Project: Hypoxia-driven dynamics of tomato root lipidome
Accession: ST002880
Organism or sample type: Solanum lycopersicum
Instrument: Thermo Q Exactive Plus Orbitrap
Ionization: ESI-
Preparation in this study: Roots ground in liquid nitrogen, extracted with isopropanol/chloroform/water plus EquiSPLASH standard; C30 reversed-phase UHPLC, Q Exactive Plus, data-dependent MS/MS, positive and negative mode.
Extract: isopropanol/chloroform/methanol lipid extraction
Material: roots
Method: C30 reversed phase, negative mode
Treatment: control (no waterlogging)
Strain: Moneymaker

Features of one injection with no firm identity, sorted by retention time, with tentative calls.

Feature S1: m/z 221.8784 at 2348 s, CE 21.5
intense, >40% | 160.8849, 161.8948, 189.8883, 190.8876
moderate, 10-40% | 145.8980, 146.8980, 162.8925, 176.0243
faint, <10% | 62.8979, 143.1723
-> Likely inorganic or metal-containing ion.

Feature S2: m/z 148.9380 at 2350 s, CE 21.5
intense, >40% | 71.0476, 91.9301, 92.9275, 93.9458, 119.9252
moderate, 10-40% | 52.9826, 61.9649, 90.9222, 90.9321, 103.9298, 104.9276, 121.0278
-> Likely inorganic or metal-containing ion. The spectrum may be mixed.

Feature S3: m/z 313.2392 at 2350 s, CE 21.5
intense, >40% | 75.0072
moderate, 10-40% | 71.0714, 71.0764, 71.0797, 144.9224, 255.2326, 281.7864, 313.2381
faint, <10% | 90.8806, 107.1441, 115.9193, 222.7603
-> C18H33O4-; most likely C18H34O4 as [M-H]-. No structure assigned. Some main peaks are unassigned, so the spectrum may be mixed.

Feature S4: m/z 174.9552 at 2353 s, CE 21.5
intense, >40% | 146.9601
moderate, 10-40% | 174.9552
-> Likely inorganic or metal-containing ion. This scan alone may not settle the call.

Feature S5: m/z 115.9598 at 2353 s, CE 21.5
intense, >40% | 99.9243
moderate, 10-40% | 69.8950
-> Likely inorganic or metal-containing ion. This scan alone may not settle the call. The spectrum may be mixed.

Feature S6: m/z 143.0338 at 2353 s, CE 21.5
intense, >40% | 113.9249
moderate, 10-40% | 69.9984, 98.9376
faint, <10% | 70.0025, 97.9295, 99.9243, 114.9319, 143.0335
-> Likely inorganic or metal-containing ion. The spectrum may be mixed.

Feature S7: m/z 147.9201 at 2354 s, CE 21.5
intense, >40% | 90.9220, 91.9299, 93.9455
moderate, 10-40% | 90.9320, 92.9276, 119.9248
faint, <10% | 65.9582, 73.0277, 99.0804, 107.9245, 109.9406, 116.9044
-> Likely inorganic or metal-containing ion.

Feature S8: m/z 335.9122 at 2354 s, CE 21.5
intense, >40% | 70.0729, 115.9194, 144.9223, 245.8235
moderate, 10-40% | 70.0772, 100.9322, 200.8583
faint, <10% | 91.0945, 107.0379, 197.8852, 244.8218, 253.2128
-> Likely inorganic or metal-containing ion.

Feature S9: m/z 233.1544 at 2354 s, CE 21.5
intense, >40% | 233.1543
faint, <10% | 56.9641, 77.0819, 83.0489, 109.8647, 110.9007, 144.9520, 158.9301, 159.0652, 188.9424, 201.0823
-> Likely inorganic or metal-containing ion. This scan alone may not settle the call.

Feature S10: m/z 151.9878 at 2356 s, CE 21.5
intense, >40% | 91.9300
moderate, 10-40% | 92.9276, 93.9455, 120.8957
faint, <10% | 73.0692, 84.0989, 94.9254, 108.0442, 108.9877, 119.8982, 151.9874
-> Likely inorganic or metal-containing ion.

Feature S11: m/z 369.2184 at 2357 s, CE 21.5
intense, >40% | 233.1654 [C14H21N2O-], 295.1818 [C19H23N2O- (C3H6O2 lost)]
moderate, 10-40% | 103.9986, 105.9558, 206.0281
-> Best ion formula, uncertain: C22H29N2O3-.

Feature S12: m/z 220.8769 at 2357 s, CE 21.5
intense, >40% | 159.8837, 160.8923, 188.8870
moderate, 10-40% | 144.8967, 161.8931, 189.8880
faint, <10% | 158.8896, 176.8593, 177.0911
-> Likely inorganic or metal-containing ion.

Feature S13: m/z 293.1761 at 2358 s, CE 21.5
intense, >40% | 221.1543 [C14H21O2- (C3H4O2 lost)], 236.1053 [C13H16O4-•], 293.1758 [C17H25O4- precursor]
moderate, 10-40% | 70.0596, 70.0639, 200.8577
faint, <10% | 71.0122, 92.1099, 198.8620, 220.1470, 221.7713
-> C17H25O4-; most likely C17H26O4 as [M-H]-. No structure assigned. This scan alone may not settle the call.
Possible structures for C17H26O4 [M-H]- (probability): CC(C)(C)C1=CC(O)(CCC(=O)O)C=C(C(C)(C)C)C1=O (33%); CCOC(=O)C1=CC(O)(C(C)(C)C)C(=O)C(C(C)(C)C)=C1 (4%); (3,5-ditert-butyl-4-hydroxyphenyl) 3-hydroxypropanoate, CC(C)(C)c1cc(OC(=O)CCO)cc(C(C)(C)C)c1O (4%); none of these (59%)

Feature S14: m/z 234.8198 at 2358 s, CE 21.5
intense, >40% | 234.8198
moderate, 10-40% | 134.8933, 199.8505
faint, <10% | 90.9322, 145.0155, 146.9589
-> Likely inorganic or metal-containing ion. The spectrum may be mixed.

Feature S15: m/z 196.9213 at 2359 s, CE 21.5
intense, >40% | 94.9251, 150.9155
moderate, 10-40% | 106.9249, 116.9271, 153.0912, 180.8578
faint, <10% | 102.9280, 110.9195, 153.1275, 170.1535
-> Likely inorganic or metal-containing ion. This scan alone may not settle the call.

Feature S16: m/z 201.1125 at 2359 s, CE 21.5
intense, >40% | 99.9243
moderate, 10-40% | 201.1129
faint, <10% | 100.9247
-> Likely inorganic or metal-containing ion. This scan alone may not settle the call. The spectrum may be mixed.

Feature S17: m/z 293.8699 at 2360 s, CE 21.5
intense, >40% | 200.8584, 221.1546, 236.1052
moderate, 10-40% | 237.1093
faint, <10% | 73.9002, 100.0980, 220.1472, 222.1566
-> Likely inorganic or metal-containing ion. This scan alone may not settle the call. The spectrum may be mixed.

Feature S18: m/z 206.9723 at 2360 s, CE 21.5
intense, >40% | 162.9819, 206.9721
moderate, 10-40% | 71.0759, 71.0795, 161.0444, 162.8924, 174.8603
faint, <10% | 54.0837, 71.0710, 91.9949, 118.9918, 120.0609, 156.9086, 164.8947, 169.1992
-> Likely inorganic or metal-containing ion. The spectrum may be mixed.

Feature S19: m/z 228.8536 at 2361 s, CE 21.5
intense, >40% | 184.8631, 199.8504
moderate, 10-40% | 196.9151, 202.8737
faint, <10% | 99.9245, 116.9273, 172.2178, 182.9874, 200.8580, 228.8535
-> Likely inorganic or metal-containing ion.

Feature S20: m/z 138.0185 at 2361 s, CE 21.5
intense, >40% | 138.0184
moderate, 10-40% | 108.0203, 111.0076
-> Likely inorganic or metal-containing ion. This scan alone may not settle the call.

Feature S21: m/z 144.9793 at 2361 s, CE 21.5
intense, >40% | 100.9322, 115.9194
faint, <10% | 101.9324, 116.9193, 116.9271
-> Likely inorganic or metal-containing ion. The spectrum may be mixed.

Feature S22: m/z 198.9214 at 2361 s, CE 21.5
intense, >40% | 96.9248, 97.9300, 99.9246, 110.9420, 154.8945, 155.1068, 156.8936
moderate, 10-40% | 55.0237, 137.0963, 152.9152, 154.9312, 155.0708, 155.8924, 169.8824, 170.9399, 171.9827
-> Likely inorganic or metal-containing ion. The spectrum may be mixed.

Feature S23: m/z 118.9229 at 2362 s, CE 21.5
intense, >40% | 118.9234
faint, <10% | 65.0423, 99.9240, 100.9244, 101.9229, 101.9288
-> Likely inorganic or metal-containing ion. The spectrum may be mixed.

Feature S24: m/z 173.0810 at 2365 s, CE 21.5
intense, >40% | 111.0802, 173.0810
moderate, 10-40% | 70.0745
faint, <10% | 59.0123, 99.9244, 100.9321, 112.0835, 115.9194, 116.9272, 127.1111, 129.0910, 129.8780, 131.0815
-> Likely inorganic or metal-containing ion. This scan alone may not settle the call.

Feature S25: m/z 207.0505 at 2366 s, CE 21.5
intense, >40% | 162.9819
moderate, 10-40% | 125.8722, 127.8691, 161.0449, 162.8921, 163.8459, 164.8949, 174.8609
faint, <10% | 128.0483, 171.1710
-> Likely inorganic or metal-containing ion. The spectrum may be mixed.
